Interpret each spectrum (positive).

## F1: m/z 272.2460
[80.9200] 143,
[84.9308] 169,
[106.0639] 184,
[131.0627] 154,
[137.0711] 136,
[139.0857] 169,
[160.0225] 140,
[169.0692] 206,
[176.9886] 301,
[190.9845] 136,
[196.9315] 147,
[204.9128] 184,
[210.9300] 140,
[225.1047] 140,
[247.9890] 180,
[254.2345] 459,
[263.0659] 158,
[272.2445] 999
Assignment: Precursor loses H2O to 254.2345. Observed at 4.7 min.

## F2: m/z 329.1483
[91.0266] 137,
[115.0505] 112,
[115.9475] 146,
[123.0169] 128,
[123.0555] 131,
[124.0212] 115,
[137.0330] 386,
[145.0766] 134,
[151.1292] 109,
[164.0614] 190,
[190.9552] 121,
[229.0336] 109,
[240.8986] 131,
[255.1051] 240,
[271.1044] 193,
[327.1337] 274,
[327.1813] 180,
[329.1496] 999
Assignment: No confident match or formula. Observed at 9.2 min.

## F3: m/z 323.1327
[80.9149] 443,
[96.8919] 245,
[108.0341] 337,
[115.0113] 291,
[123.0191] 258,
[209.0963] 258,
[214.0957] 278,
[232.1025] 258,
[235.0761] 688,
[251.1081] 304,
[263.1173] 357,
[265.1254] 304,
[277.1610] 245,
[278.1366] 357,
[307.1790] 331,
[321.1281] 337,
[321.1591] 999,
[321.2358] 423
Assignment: Unassigned. Observed at 9.3 min.

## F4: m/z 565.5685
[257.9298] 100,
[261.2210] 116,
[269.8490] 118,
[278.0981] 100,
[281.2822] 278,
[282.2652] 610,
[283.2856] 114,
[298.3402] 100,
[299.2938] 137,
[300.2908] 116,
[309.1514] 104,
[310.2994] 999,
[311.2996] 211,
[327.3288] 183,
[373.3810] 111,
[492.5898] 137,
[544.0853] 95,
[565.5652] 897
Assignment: Formula candidates: C36H73N2O2+, score 0.09. Observed at 8.9 min.

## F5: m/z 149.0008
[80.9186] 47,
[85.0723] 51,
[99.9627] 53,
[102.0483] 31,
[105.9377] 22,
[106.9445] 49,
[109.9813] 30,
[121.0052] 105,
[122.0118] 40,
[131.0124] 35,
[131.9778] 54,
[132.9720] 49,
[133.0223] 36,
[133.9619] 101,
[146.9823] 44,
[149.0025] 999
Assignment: Likely inorganic or metal-containing ion. Observed at 6.1 min.

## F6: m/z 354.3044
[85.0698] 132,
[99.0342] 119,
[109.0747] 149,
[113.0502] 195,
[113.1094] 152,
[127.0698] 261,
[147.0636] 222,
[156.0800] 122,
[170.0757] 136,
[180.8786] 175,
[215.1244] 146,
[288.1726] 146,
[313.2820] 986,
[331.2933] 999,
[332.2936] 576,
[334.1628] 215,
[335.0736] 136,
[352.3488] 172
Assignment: No annotation. Observed at 7.1 min.

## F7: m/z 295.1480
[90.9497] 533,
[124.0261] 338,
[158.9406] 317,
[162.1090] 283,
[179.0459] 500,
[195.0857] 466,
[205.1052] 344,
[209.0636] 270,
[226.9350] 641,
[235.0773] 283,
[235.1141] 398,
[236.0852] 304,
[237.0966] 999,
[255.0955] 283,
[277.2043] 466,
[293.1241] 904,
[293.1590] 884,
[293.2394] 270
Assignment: Not annotated. Observed at 9.6 min.

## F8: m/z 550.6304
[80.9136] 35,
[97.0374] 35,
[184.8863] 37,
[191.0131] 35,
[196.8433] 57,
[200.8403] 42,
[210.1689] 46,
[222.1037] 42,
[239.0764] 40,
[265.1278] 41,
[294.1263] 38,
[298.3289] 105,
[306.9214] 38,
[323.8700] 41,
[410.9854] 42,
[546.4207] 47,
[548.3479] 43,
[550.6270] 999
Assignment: Best ion formula, uncertain: C38H80N+. Observed at 8.5 min.

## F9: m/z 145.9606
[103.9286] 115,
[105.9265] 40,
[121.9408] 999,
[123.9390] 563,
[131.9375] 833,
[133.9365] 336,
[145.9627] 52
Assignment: Likely inorganic or metal-containing ion. Observed at 9.6 min.

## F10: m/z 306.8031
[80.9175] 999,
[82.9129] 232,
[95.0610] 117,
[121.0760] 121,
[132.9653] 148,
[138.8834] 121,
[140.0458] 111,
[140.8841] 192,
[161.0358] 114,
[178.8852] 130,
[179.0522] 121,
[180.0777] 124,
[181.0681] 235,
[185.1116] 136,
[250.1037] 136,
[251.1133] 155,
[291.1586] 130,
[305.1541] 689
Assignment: No annotation. Observed at 9.2 min.

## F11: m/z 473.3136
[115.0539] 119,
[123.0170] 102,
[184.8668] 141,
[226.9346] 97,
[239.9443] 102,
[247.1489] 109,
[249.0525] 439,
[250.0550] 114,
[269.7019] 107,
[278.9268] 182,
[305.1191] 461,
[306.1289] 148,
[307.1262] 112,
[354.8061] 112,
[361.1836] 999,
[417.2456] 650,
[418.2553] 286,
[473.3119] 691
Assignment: Unassigned. Observed at 8.2 min.

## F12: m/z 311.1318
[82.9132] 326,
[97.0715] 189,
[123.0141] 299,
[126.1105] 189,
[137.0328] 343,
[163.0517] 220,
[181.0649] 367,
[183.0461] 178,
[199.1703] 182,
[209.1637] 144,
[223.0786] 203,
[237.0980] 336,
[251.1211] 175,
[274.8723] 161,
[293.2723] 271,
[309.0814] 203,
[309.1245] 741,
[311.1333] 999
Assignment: Unassigned. Observed at 9.0 min.

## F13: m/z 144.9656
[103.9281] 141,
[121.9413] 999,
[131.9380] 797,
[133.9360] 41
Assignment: Likely inorganic or metal-containing ion. Observed at 9.0 min.

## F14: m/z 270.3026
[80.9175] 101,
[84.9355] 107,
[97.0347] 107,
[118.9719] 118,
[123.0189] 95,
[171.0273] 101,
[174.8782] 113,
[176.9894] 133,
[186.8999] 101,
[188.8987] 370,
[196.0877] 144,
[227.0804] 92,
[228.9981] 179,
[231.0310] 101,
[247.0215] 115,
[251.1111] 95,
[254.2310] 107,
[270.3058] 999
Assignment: Unassigned. Observed at 5.3 min.

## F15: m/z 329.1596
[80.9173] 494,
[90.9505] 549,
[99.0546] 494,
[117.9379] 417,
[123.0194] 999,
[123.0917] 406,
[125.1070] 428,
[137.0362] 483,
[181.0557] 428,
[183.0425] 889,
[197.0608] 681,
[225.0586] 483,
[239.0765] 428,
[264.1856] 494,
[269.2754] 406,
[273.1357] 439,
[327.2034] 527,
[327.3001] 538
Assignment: No annotation. Observed at 9.5 min.

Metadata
MS platform: maXis
Run type: blank
Study: 20200205 FecalKit LCMS Evaluation
